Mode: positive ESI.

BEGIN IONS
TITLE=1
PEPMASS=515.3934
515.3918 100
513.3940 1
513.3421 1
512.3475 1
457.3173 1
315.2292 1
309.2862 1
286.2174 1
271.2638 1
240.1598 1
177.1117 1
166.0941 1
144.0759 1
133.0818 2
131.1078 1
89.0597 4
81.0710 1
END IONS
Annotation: Ion formula probably C27H56NaO7+. A better scan would help confirm this. tR 7.3 min.

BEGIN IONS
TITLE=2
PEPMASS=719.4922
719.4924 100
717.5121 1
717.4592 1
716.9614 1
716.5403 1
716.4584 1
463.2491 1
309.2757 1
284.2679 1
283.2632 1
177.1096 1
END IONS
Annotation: Tentatively CCCCCCCCCCCCCCCC(=O)OCCOCCOCCOCCOCCOCCOCCOCCOCCOCCO or a related isomer (C36H72O12, [M+Na]+). tR 7.3 min.

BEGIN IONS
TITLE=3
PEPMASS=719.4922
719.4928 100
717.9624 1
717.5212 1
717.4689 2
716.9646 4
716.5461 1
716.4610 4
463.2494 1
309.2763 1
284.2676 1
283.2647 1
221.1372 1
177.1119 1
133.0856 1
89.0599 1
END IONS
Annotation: Ion formula probably C36H72NaO12+. tR 7.3 min.

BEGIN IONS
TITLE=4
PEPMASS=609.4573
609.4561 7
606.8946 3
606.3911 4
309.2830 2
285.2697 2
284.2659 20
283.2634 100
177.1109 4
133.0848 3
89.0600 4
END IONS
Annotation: Ion formula probably C32H65O10+. A better scan would help confirm this. Estimated probability 0.81. tR 7.4 min.
Peaks: m/z 609.4561 precursor; m/z 283.2634 C18H35O2+
Possible structures for C32H64O10 [M+H]+ (probability): 15% CCCCCCCCCCCCCCCC(=O)OCCOCCOCCOCCOCCOCCOCCOCCO; 85% something else

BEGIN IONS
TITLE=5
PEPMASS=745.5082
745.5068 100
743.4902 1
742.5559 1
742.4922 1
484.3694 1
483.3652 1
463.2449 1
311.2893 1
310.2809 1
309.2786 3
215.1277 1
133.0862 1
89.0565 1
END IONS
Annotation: Ion formula probably C38H74NaO12+. tR 7.4 min.

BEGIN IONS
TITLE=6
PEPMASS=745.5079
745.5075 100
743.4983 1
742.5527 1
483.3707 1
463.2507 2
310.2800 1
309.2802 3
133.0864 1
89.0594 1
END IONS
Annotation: Ion formula C38H74NaO12+; adduct and structure open. A better scan would help confirm this. tR 7.4 min.

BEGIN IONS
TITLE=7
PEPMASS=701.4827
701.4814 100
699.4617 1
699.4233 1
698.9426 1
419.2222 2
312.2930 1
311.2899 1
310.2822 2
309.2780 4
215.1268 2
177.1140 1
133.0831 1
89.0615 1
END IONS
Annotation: Ion formula probably C36H70NaO11+. A better scan would help confirm this. tR 7.4 min.

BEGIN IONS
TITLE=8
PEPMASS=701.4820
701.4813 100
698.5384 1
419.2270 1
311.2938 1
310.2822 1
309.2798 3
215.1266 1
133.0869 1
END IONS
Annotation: Ion formula probably C36H70NaO11+. tR 7.4 min.

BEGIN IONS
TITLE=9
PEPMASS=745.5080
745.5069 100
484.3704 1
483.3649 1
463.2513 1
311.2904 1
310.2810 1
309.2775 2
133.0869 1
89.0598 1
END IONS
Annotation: Ion formula probably C38H74NaO12+. Estimated probability 0.63. tR 7.4 min.
Peaks: m/z 745.5069 precursor; m/z 483.3649 C26H52NaO6+; m/z 463.2513 C20H40NaO10+; m/z 309.2775 C20H37O2+; m/z 89.0598 C4H9O2+
Possible structures for C38H74O12 [M+Na]+ (probability): 22% CCCCCCCCC=CCCCCCCCC(=O)OCCOCCOCCOCCOCCOCCOCCOCCOCCOCCO (in silico); 78% something else

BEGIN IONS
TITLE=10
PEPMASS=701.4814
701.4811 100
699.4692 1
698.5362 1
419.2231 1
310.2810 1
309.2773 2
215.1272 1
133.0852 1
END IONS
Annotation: Ion formula probably C36H70NaO11+. tR 7.4 min.

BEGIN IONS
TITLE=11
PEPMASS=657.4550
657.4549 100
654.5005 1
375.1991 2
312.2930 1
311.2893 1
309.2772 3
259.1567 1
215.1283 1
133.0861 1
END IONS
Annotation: Ion formula C34H66NaO10+; adduct and structure open. tR 7.4 min.

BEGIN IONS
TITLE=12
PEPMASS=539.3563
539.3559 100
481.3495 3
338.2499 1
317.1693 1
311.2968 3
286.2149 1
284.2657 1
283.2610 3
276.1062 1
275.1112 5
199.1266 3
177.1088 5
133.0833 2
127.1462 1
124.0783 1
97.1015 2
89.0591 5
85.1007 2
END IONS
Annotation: Ion formula probably C28H52NaO8+. A better scan would help confirm this. tR 7.5 min.

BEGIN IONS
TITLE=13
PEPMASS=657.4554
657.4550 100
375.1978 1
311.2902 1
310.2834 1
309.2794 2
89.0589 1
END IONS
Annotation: Tentatively CCCCCCCCC=CCCCCCCCC(=O)OCCOCCOCCOCCOCCOCCOCCOCCO or a related isomer (C34H66O10, [M+Na]+). Class: Fatty Acyls. Estimated probability 0.60. tR 7.5 min.
Peaks: m/z 657.4550 precursor; m/z 375.1978 C16H32NaO8+; m/z 309.2794 C20H37O2+
Possible structures for C34H66O10 [M+Na]+ (probability): 60% CCCCCCCCC=CCCCCCCCC(=O)OCCOCCOCCOCCOCCOCCOCCOCCO; 40% something else

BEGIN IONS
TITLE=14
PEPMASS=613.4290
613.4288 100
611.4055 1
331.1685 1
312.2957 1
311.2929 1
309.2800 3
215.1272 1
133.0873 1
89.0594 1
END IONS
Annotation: Likely formula C32H62O9 ([M+Na]+, ion C32H62NaO9+). tR 7.5 min.

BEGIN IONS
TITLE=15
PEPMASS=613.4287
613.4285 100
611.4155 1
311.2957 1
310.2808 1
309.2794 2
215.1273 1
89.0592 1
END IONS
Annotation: Likely formula C32H62O9 ([M+Na]+, ion C32H62NaO9+). Class: Fatty Acyls. A better scan would help confirm this. Estimated probability 0.89. tR 7.5 min.
Peaks: m/z 613.4285 precursor; m/z 309.2794 C20H37O2+; m/z 215.1273 C11H19O4+
Possible structures for C32H62O9 [M+Na]+ (probability): 13% CCCCCCCCC=CCCCCCCCC(=O)OCCOCCOCCOCCOCCOCCOCCO (in silico); 87% something else

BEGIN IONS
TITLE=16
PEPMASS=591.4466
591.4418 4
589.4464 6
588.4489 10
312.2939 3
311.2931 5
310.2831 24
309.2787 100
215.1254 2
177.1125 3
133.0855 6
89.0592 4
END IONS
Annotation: Likely formula C32H62O9 ([M+H]+, ion C32H63O9+). Class: Fatty Acyls. Estimated probability 0.84. tR 7.5 min.
Peaks: m/z 591.4418 precursor; m/z 309.2787 C20H37O2+
Possible structures for C32H62O9 [M+H]+ (probability): 18% CCCCCCCCC=CCCCCCCCC(=O)OCCOCCOCCOCCOCCOCCOCCO (in silico); 82% something else

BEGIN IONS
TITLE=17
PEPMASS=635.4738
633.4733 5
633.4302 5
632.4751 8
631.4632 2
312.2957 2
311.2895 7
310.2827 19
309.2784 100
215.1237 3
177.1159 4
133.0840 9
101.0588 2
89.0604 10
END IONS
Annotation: Tentatively CCCCCCCCC=CCCCCCCCC(=O)OCCOCCOCCOCCOCCOCCOCCOCCO or a related isomer (C34H66O10, [M+H]+). Class: Fatty Acyls. A better scan would help confirm this. Estimated probability 0.60. tR 7.5 min.
Peaks: m/z 309.2784 C20H37O2+
Possible structures for C34H66O10 [M+H]+ (probability): 60% CCCCCCCCC=CCCCCCCCC(=O)OCCOCCOCCOCCOCCOCCOCCOCCO; 40% something else

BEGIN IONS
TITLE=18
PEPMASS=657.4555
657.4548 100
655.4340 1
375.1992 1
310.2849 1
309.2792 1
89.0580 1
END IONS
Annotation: Tentatively CCCCCCCCC=CCCCCCCCC(=O)OCCOCCOCCOCCOCCOCCOCCOCCO or a related isomer (C34H66O10, [M+Na]+). tR 7.5 min.

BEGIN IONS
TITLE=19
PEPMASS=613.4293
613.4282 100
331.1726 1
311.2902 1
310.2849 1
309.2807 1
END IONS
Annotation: Ion formula probably C32H62NaO9+. A better scan would help confirm this. tR 7.5 min.

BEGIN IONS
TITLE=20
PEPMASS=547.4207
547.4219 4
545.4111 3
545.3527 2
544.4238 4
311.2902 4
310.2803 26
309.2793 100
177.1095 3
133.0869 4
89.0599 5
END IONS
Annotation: Tentatively CCCCCCCCC=CCCCCCCCC(=O)OCCOCCOCCOCCOCCOCCO or a related isomer (C30H58O8, [M+H]+). Estimated probability 0.54. tR 7.5 min.
Peaks: m/z 547.4219 precursor; m/z 309.2793 C20H37O2+
Possible structures for C30H58O8 [M+H]+ (probability): 54% CCCCCCCCC=CCCCCCCCC(=O)OCCOCCOCCOCCOCCOCCO; 46% something else

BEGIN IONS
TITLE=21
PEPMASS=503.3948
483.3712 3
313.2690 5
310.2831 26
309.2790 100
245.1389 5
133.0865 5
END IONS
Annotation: Likely formula C28H54O7 ([M+H]+, ion C28H55O7+). Class: Fatty Acyls. Estimated probability 0.84. tR 7.5 min.
Peaks: m/z 309.2790 C20H37O2+; m/z 245.1389 C12H21O5+

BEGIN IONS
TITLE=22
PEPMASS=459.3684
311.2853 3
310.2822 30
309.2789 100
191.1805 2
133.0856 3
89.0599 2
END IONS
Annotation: A weak lead: FA 18:1 ester of tetraethylene glycol, C26H50O6, [M+H]+. Estimated probability 0.57. tR 7.5 min.
Peaks: m/z 309.2789 C20H37O2+

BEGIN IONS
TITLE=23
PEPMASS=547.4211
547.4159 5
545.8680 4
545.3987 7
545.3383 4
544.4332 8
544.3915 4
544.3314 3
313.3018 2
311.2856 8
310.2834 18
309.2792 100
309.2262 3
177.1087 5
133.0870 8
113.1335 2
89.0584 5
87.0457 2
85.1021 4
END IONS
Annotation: Ion formula probably C30H59O8+. Another ion of the same compound would help confirm this. Estimated probability 0.71. tR 7.5 min.
Peaks: m/z 547.4159 precursor; m/z 309.2792 C20H37O2+; m/z 85.1021 C6H13+

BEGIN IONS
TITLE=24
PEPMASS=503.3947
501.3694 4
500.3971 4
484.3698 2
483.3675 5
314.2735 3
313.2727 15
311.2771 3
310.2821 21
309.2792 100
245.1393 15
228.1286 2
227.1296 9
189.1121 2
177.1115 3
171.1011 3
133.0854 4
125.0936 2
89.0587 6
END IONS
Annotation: Likely formula C28H54O7 ([M+H]+, ion C28H55O7+). Class: Fatty Acyls. Estimated probability 0.82. tR 7.6 min.
Peaks: m/z 313.2727 C19H37O3+; m/z 309.2792 C20H37O2+

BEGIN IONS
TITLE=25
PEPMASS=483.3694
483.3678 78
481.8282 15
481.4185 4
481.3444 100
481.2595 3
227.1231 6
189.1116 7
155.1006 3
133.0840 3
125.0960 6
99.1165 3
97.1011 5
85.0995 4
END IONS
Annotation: Ion formula probably C28H51O6+. A better scan would help confirm this. Much of the strong signal is not assigned to this ion. tR 7.6 min.
